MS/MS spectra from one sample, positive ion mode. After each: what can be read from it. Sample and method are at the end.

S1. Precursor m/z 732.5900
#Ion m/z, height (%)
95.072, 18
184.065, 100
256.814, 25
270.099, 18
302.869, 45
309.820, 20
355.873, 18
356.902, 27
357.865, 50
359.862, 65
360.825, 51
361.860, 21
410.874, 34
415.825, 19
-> Tentative composition C41H83NO7P+. Some main peaks are unassigned, so the spectrum may be mixed. Observed at 8.8 min.

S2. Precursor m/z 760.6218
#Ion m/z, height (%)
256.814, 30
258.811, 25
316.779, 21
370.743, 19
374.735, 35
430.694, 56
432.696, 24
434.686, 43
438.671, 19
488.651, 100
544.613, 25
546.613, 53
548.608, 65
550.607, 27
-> Tentative composition C43H87NO7P+. Some main peaks are unassigned, so the spectrum may be mixed. Observed at 11.8 min.

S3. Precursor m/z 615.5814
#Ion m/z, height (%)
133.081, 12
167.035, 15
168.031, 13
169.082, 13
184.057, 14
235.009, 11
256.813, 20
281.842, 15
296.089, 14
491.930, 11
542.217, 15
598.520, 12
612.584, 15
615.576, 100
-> Tentative composition C38H76N2NaO2+. Another ion of the same compound would help confirm this. Some main peaks are unassigned, so the spectrum may be mixed. Observed at 10.6 min.

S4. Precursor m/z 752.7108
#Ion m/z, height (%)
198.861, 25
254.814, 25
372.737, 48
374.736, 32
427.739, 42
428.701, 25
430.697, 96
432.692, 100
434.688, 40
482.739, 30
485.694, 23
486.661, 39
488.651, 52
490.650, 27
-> Tentative composition C47H94NO5+. Some main peaks are unassigned, so the spectrum may be mixed. Observed at 10.6 min.

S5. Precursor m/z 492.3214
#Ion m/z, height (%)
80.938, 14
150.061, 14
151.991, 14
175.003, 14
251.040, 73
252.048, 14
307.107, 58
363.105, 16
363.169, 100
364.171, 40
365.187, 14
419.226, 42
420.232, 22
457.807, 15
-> Tentative composition C30H42N3O3+. Some main peaks are unassigned, so the spectrum may be mixed. Observed at 8.2 min.

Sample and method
Sample origin: Porites
Acquired on: maXis
Study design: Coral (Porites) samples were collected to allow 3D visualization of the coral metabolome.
Material: coral tissue
Data set: 3D Coral Metabolomics
Tags: coral
